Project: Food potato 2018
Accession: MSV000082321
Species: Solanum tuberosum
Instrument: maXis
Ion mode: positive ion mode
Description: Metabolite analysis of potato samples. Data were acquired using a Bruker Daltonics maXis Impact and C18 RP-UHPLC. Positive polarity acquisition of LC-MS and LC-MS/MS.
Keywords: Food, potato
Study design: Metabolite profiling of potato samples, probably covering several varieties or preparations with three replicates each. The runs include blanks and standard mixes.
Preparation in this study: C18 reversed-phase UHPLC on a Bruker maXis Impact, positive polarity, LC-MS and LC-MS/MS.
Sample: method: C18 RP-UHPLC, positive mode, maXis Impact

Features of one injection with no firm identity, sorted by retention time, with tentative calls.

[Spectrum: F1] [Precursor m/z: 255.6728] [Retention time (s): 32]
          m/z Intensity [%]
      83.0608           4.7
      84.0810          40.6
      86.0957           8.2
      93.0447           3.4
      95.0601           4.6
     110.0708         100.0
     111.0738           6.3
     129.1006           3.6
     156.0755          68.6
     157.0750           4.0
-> No annotation.

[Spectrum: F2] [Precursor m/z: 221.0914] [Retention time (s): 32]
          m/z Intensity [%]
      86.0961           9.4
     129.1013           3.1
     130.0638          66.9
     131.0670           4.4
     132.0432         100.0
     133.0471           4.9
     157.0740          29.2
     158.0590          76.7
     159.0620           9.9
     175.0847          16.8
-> Tentatively Oxindolylalanine, NC(CC1C(=O)Nc2ccccc21)C(=O)O (C11H12N2O3, [M+H]+).
Peak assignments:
  175.0847 = C10H11N2O+ (loss of CH2O2)
  158.0590 = C10H8NO+ (loss of CH5NO2)
  157.0740 = C10H9N2+ (loss of CH2O2 + H2O)
  132.0432 = C8H6NO+ (loss of C3H7NO2)
  130.0638 = C9H8N+ (loss of C2H5NO3)
Ranked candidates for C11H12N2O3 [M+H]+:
  Oxindolylalanine, NC(CC1C(=O)Nc2ccccc21)C(=O)O: 0.55
  O=C(O)C1CC2c3ccccc3NOC2N1: 0.06
  O=C(O)C1CC2(O)c3ccccc3NC2N1: 0.05
  something else: 0.34

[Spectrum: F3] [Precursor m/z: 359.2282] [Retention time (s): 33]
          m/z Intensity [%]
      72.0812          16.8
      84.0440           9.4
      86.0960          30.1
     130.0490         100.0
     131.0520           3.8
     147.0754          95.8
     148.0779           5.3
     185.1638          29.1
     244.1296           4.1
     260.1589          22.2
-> [M+H]+ of C16H30N4O5; a weak lead is Val-Ile-Gln, CCC(C)C(NC(=O)C(N)C(C)C)C(=O)NC(CCC(N)=O)C(=O)O or something close to it. Class: Polypeptides.
Peak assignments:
  260.1589 = C11H22N3O4+ (loss of C5H9NO)
  185.1638 = C10H21N2O+
  147.0754 = C5H11N2O3+
  130.0490 = C5H8NO3+
  86.0960 = C5H12N+
  84.0440 = C4H6NO+
  72.0812 = C4H10N+
Ranked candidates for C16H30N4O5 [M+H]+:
  Val-Leu-Gln, CC(C)CC(NC(=O)C(N)C(C)C)C(=O)NC(CCC(N)=O)C(=O)O: 0.30
  Val-Ile-Gln, CCC(C)C(NC(=O)C(N)C(C)C)C(=O)NC(CCC(N)=O)C(=O)O: 0.11
  something else: 0.59

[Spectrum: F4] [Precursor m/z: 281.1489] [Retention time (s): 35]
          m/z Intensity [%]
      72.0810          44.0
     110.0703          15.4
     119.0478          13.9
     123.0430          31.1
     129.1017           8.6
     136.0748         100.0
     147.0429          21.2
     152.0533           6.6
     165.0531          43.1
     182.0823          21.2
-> Ion C14H21N2O4+, likely [M+H]+ of C14H20N2O4; structure open. Class: Carboxylic acids and derivatives.
Peak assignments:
  165.0531 = C9H9O3+
  147.0429 = C9H7O2+
  123.0430 = C7H7O2+
  119.0478 = C8H7O+
  72.0810 = C4H10N+
Ranked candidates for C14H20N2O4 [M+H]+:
  Val-Tyr, CC(C)C(N)C(=O)NC(Cc1ccc(O)cc1)C(=O)O: 0.30
  CCCC(N)C(=O)NC(Cc1ccc(O)cc1)C(=O)O: 0.04
  something else: 0.66

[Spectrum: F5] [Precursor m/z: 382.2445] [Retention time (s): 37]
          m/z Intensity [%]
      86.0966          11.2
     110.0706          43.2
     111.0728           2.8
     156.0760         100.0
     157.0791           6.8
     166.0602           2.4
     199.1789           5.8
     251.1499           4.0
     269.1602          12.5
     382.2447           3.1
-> [M+H]+ of C18H31N5O4; a weak lead is CCC(C)C(NC(=O)C(N)CC(C)C)C(=O)NC(Cc1cnc[nH]1)C(=O)O or something close to it. Class: Polypeptides.
Peak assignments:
  382.2447 = precursor
  199.1789 = C11H23N2O+
  156.0760 = C6H10N3O2+
  110.0706 = C5H8N3+
  86.0966 = C5H12N+

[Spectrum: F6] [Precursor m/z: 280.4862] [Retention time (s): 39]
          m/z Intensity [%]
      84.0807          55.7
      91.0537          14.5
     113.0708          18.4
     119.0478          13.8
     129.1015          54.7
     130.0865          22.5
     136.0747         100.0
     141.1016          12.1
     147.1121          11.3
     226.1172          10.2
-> Not annotated.

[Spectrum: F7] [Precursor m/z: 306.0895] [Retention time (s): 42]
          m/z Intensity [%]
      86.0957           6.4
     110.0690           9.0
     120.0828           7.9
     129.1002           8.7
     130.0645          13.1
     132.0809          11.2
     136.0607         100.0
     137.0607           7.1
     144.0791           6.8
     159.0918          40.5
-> Ion formula probably C13H17NNaO6+. Another ion of the same compound would help confirm this.
Peak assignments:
  132.0809 = C9H10N+
  130.0645 = C9H8N+
  86.0957 = C5H12N+

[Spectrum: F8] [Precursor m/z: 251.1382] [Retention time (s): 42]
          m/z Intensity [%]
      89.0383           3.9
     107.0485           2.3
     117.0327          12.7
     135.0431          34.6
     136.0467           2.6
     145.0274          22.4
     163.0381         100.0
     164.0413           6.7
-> [M+H]+ of C13H18N2O3, probably Caffeoyl putrescin, NCCCCNC(=O)C=Cc1ccc(O)c(O)c1. Class: Cinnamic acids and derivatives.
Peak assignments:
  163.0381 = C9H7O3+ caffeoyl acylium
  135.0431 = C8H7O2+ (*C=Cc1ccc(O)c(O)c1)
  117.0327 = C8H5O+
Ranked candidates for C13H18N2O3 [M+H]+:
  Caffeoyl putrescin, NCCCCNC(=O)C=Cc1ccc(O)c(O)c1: 0.88
  something else: 0.12

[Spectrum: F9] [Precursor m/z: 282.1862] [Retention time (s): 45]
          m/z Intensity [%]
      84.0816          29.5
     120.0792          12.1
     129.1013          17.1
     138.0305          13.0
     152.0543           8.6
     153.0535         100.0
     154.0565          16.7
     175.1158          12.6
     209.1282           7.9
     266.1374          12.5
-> By mass alone: 84.0816 C5H10N+.

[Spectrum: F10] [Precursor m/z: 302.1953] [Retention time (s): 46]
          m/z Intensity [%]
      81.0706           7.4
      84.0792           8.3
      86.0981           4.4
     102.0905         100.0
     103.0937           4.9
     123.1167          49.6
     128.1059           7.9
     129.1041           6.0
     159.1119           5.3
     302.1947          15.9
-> Tentatively CC1(C)CC(OC(=O)CCC(=O)O)CC(C)(C)N1CCO (C15H27NO5, [M+H]+).
Peak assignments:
  302.1947 = precursor
  128.1059 = C7H14NO+
  123.1167 = C9H15+
  102.0905 = C5H12NO+
  84.0792 = C5H10N+
  81.0706 = C6H9+
Ranked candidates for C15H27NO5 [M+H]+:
  CC1(C)CC(OC(=O)CCC(=O)O)CC(C)(C)N1CCO: 0.64
  CC1(C)CC(O)CC(C)(C)N1CCOC(=O)CCC(=O)O: 0.05
  CCON1C(C)(C)CC(OC(=O)CCC(=O)O)CC1(C)C: 0.04
  CC(O)N1C(C)(C)CC(OC(=O)CCC(=O)O)CC1(C)C: 0.03
  something else: 0.24

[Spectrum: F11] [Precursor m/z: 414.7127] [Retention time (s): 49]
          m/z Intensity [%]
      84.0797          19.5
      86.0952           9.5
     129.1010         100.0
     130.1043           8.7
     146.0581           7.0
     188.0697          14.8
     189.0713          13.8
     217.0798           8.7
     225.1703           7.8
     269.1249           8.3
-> By mass alone: 86.0952 C5H12N+, 84.0797 C5H10N+.

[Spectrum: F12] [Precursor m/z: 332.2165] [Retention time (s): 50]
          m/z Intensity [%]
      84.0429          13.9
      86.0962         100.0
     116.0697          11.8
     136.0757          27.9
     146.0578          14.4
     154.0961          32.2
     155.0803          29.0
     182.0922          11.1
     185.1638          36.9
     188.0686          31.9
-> Ion C15H30N3O5+, likely [M+H]+ of C15H29N3O5; structure open. A better scan would help confirm this.
Peak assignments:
  185.1638 = C10H21N2O+
  182.0922 = C8H12N3O2+
  155.0803 = C7H11N2O2+
  154.0961 = C7H12N3O+
  146.0578 = C9H8NO+
  116.0697 = C5H10NO2+
  86.0962 = C5H12N+
  84.0429 = C4H6NO+
Ranked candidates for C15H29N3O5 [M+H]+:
  Val-Leu-Thr, CC(C)CC(NC(=O)C(N)C(C)C)C(=O)NC(C(=O)O)C(C)O: 0.06
  Leu-Val-Thr, CC(C)CC(N)C(=O)NC(C(=O)NC(C(=O)O)C(C)O)C(C)C: 0.05
  Val-Ile-Thr, CCC(C)C(NC(=O)C(N)C(C)C)C(=O)NC(C(=O)O)C(C)O: 0.04
  Ile-Ser-Ile, CCC(C)C(N)C(=O)NC(CO)C(=O)NC(C(=O)O)C(C)CC: 0.04
  Ile-Val-Thr, CCC(C)C(N)C(=O)NC(C(=O)NC(C(=O)O)C(C)O)C(C)C: 0.03
  something else: 0.78

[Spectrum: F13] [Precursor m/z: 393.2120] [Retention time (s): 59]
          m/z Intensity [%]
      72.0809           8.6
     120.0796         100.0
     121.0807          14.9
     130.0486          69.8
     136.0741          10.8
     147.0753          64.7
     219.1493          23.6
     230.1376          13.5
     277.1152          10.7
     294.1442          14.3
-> [M+H]+ of C19H28N4O5; a weak lead is Val-Phe-Gln, CC(C)C(N)C(=O)NC(Cc1ccccc1)C(=O)NC(CCC(N)=O)C(=O)O or something close to it. Class: Polypeptides.
Peak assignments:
  294.1442 = C14H20N3O4+ (loss of C5H9NO)
  277.1152 = C14H17N2O4+
  230.1376 = C11H20NO4+
  219.1493 = C13H19N2O+
  147.0753 = C5H11N2O3+
  130.0486 = C5H8NO3+
  72.0809 = C4H10N+
Ranked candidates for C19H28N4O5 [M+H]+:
  Val-Phe-Gln, CC(C)C(N)C(=O)NC(Cc1ccccc1)C(=O)NC(CCC(N)=O)C(=O)O: 0.66
  Phe-Val-Gln, CC(C)C(NC(=O)C(N)Cc1ccccc1)C(=O)NC(CCC(N)=O)C(=O)O: 0.10
  something else: 0.24

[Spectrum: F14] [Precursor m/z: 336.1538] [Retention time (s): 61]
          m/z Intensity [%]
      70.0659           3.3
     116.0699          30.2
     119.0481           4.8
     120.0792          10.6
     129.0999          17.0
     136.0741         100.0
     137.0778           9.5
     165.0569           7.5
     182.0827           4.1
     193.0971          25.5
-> [M+H]+ of C16H21N3O5; a weak lead is Gly-Tyr-Pro, NCC(=O)NC(Cc1ccc(O)cc1)C(=O)N1CCCC1C(=O)O or something close to it. Class: Carboxylic acids and derivatives.
Peak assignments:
  193.0971 = C10H13N2O2+
  119.0481 = C8H7O+
  116.0699 = C5H10NO2+
Ranked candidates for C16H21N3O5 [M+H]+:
  Gly-Tyr-Pro, NCC(=O)NC(Cc1ccc(O)cc1)C(=O)N1CCCC1C(=O)O: 0.43
  Tyr-Gly-Pro, NC(Cc1ccc(O)cc1)C(=O)NCC(=O)N1CCCC1C(=O)O: 0.05
  something else: 0.52

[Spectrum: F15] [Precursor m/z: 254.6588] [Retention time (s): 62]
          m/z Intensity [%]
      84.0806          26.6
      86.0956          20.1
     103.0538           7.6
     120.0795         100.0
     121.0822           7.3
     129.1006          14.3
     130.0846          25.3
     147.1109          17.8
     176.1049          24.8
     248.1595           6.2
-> Unassigned.
